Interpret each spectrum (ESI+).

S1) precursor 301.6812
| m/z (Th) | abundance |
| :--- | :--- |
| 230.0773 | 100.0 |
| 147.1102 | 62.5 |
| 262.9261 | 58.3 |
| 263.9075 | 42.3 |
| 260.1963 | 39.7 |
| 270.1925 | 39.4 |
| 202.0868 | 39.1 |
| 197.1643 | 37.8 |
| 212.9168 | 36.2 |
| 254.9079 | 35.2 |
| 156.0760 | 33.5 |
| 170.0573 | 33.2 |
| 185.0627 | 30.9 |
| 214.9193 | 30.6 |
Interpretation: No confident formula. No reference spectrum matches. Retention 128 s.

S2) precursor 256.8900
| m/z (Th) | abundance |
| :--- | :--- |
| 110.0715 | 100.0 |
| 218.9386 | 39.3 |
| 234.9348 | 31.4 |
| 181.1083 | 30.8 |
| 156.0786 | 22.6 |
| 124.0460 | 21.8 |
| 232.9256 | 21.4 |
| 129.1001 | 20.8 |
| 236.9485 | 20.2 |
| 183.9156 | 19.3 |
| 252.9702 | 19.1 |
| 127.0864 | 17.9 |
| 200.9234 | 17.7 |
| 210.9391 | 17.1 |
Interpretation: No confident formula. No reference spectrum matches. Retention 157 s.

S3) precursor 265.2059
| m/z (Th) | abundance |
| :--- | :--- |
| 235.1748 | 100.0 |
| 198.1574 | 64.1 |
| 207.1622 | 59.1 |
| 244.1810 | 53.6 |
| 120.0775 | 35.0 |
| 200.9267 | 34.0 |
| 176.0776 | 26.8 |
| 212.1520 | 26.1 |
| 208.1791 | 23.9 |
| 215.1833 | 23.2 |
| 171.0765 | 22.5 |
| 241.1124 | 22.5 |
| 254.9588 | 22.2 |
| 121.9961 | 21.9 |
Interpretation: No confident formula. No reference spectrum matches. Retention 203 s.

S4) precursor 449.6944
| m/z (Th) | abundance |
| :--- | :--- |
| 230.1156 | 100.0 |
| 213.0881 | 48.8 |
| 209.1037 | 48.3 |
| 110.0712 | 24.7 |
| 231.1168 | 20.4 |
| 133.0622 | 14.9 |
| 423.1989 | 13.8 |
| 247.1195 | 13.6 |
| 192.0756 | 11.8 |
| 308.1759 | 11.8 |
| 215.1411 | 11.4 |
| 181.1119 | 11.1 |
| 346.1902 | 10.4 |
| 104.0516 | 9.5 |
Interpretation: No confident formula. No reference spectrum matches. Retention 168 s.

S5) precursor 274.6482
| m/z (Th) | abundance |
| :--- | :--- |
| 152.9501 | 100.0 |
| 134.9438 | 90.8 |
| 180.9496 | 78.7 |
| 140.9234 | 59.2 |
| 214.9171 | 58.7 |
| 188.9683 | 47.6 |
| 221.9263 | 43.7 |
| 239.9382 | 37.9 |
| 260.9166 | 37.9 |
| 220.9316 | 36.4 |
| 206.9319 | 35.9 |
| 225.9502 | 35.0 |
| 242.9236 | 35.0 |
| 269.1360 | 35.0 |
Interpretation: Likely inorganic or metal-containing ion. (p = 0.65). Retention 135 s.

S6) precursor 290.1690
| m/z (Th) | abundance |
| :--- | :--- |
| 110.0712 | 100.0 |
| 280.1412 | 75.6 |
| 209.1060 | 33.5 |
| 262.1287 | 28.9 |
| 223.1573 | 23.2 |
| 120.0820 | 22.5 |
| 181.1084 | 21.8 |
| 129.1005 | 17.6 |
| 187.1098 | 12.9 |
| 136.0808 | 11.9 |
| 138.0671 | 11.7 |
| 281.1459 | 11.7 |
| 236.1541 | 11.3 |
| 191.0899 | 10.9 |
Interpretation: No confident formula. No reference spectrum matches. Retention 165 s.

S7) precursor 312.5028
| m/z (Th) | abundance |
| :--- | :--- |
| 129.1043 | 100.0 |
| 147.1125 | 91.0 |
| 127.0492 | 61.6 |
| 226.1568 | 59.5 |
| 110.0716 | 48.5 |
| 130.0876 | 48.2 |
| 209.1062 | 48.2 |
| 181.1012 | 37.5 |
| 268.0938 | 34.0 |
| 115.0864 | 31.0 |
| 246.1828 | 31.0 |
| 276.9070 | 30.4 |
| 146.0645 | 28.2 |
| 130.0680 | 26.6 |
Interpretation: No confident formula. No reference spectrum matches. Retention 162 s.

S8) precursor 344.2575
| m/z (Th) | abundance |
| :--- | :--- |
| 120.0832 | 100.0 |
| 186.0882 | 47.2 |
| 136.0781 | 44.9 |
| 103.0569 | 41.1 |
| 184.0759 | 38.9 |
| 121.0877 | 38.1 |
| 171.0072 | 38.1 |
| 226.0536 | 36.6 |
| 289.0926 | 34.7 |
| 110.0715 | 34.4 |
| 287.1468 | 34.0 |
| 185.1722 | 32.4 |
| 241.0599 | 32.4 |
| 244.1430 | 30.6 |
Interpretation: No confident formula. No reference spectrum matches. Retention 197 s.

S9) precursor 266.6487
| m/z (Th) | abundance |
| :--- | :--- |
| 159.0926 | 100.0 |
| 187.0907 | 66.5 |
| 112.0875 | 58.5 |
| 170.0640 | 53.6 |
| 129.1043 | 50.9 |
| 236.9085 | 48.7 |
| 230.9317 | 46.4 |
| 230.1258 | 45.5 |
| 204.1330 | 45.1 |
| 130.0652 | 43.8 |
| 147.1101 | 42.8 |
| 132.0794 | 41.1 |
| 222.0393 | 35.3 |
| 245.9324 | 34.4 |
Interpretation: No confident formula. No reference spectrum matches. Retention 113 s.

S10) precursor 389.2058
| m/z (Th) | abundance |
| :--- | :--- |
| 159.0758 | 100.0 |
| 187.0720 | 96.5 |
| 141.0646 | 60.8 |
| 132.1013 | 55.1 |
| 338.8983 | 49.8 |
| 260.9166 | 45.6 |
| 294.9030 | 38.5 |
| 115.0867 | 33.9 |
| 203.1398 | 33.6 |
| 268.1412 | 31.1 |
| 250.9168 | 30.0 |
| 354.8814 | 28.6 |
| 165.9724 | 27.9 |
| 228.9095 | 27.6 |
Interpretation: Ion formula probably C16H29N4O7+. Much of the strong signal is not assigned to this ion. Retention 118 s.

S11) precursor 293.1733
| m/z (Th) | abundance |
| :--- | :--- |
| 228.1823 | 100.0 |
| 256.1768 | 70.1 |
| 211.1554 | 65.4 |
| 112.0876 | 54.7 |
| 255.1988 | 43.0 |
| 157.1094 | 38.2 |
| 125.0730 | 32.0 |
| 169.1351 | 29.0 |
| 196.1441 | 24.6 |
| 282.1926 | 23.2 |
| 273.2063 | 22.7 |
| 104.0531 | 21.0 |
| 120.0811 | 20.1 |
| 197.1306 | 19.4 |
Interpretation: No confident formula. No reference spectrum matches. Retention 159 s.

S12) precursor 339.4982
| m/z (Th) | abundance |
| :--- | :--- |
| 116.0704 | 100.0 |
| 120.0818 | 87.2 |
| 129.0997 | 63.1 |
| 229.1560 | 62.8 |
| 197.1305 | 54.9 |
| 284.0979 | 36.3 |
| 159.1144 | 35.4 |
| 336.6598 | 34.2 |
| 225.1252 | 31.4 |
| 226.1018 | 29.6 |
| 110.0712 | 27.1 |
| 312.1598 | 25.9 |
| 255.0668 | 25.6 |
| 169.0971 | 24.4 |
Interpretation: No confident formula. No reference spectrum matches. Retention 193 s.

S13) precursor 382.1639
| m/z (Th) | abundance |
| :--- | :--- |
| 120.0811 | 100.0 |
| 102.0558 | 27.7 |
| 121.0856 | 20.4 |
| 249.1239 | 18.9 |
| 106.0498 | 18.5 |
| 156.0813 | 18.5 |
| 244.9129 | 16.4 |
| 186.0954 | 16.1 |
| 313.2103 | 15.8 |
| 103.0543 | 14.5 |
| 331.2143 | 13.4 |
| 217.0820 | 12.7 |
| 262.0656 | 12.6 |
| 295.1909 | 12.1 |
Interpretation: Likely formula C17H23N3O7 ([M+H]+, ion C17H24N3O7+). Retention 61 s.

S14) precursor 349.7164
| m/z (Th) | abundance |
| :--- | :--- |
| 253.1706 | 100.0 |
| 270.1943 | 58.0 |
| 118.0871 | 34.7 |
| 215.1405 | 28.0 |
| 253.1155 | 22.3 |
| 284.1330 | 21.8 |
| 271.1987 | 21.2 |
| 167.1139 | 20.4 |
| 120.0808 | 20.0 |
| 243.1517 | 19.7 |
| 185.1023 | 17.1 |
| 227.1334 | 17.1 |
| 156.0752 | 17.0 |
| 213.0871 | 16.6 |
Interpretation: No confident formula. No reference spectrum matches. Retention 184 s.

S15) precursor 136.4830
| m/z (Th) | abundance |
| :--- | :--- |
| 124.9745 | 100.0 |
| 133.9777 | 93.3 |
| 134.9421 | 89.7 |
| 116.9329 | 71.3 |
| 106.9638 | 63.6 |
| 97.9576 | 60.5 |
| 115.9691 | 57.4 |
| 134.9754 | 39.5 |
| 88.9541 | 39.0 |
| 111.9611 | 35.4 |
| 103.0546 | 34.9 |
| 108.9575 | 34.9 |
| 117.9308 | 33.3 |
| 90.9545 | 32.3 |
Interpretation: Likely inorganic or metal-containing ion. (p = 0.80). Retention 141 s.

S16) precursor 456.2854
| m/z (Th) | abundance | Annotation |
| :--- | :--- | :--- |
| 129.1029 | 100.0 | C6H13N2O+ |
| 240.1369 | 62.2 |  |
| 339.2035 | 48.0 | C16H27N4O4+ loss of C5H11NO2 |
| 321.1956 | 26.5 |  |
| 222.1249 | 21.4 | C11H16N3O2+ |
| 241.1393 | 13.6 |  |
| 217.1564 | 12.7 | C10H21N2O3+ |
| 311.2114 | 11.8 |  |
| 166.0863 | 10.0 | C9H12NO2+ |
| 139.0859 | 9.0 |  |
| 183.1499 | 8.8 | C10H19N2O+ |
| 110.0718 | 8.7 | C5H8N3+ |
| 256.1678 | 8.3 | C12H22N3O3+ |
| 340.2078 | 7.8 |  |
Interpretation: Likely formula C21H37N5O6 ([M+H]+, ion C21H38N5O6+). Likely class: Polypeptides. (p = 0.85). Retention 163 s.
Candidates, with the chance of each: CC(C)C(NC(=O)C(NC(=O)C(CCCCN)NC(=O)C1CCC(=O)N1)C(C)C)C(=O)O as [M+H]+ (in silico) (16%); CC(C)C(NC(=O)C(NC(=O)C(CCCCN)NC(=O)C(N)CCC(=O)O)C(C)C)C(=O)O as [M+H-H2O]+ (in silico) (4%); none of these (80%)

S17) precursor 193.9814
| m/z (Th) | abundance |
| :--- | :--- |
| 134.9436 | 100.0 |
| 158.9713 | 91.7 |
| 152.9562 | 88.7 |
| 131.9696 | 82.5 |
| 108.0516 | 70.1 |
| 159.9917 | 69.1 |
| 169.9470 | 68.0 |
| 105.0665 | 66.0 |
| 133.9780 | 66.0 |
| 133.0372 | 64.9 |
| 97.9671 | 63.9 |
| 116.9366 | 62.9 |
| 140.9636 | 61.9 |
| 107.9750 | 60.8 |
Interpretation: Likely inorganic or metal-containing ion. (p = 0.65). Retention 139 s.

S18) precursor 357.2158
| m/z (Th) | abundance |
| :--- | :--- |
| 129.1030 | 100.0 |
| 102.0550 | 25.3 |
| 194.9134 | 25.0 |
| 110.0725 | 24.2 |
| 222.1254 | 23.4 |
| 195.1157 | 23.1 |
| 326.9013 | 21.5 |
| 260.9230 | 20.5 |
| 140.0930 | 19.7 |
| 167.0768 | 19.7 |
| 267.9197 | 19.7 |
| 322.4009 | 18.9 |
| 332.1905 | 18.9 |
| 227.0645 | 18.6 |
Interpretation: No confident formula. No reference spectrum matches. Retention 73 s.

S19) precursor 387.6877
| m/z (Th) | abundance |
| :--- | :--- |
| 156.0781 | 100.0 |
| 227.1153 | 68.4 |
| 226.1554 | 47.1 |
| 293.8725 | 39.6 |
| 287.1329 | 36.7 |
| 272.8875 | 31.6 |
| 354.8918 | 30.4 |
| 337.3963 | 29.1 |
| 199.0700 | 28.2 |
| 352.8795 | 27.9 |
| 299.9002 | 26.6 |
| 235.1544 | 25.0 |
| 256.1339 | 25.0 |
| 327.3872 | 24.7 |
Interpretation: No confident formula. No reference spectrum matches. Retention 68 s.

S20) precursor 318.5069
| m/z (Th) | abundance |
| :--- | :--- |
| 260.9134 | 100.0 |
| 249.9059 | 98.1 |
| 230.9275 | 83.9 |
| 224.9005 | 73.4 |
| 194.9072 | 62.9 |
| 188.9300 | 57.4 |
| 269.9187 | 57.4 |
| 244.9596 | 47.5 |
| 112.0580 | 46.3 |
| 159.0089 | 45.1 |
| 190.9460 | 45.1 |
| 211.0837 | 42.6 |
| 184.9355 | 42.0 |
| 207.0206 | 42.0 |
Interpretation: Likely inorganic or metal-containing ion. (p = 0.65). Retention 139 s.

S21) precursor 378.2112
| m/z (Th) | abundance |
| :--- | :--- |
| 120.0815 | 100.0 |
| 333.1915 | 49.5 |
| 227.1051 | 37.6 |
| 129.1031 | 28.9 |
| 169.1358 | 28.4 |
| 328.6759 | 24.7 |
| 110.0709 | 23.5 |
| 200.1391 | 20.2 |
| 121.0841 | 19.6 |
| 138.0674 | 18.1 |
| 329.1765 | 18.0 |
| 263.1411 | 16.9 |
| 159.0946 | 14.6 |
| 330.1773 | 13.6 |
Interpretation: No confident formula. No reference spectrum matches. Retention 178 s.

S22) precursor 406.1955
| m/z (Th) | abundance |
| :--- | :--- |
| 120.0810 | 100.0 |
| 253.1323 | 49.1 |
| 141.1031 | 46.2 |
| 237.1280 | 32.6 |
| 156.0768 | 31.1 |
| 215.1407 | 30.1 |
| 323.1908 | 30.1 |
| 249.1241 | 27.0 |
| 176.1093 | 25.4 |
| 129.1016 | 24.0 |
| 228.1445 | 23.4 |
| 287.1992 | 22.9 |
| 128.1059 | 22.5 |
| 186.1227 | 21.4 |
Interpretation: No confident formula. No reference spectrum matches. Retention 202 s.

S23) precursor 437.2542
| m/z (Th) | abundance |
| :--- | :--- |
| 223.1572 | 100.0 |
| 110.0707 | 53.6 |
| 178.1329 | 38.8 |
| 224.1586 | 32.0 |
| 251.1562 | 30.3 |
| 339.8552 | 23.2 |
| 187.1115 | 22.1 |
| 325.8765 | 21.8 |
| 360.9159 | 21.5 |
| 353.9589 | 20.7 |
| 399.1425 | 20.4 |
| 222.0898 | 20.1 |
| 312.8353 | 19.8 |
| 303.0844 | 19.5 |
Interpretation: No confident formula. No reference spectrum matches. Retention 73 s.

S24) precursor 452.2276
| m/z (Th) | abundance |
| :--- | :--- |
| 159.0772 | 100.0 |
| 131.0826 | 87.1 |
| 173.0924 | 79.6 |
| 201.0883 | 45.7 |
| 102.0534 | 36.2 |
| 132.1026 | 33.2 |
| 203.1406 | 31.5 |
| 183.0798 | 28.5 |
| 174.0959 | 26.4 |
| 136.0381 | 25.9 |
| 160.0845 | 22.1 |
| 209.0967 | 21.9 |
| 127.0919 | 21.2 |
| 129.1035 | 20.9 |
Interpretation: No confident formula. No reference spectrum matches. Retention 158 s.

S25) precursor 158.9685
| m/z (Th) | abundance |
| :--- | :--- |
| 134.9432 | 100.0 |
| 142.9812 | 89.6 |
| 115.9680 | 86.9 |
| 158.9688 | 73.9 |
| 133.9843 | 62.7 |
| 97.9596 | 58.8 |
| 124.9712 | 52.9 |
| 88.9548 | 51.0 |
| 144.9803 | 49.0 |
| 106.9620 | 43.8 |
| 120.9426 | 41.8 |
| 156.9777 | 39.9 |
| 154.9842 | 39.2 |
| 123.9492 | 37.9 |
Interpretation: Likely inorganic or metal-containing ion. (p = 0.65). Retention 141 s.

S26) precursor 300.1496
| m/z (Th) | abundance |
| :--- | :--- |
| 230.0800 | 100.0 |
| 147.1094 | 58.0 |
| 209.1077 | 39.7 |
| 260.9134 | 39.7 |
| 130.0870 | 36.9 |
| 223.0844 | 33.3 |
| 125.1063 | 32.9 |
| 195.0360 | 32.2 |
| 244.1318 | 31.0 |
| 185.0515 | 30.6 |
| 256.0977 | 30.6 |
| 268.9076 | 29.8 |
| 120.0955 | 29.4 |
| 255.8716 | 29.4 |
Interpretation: No confident formula. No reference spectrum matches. Retention 125 s.

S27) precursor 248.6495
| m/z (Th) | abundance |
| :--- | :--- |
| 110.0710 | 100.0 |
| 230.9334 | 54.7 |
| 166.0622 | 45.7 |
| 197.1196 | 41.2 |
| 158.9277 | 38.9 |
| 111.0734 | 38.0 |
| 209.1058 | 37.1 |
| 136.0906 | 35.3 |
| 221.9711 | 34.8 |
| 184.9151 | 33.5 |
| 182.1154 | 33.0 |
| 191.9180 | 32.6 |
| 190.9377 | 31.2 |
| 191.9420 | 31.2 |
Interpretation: No confident formula. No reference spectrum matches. Retention 85 s.

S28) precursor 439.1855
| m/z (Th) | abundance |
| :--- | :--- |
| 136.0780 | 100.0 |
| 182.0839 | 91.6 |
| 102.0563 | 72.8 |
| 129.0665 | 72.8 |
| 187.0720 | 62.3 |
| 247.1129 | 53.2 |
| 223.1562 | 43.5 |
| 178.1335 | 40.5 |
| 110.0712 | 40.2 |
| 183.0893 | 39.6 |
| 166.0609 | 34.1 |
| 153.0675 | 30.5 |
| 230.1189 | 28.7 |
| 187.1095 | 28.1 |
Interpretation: No confident formula. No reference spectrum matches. Retention 67 s.

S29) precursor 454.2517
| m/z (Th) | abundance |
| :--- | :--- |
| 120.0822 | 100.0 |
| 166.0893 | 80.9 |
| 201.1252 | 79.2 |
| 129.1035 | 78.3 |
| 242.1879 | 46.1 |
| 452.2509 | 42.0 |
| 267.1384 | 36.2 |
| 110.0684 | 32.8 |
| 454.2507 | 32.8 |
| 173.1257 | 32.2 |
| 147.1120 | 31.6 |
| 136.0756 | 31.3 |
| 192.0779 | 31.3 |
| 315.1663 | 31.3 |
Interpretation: No confident formula. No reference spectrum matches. Retention 194 s.

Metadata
Sample origin: Homo sapiens
Acquired on: maXis
Preparation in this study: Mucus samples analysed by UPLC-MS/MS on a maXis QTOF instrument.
Run details: material: sinus mucus
Dataset: CF sinusitis samples
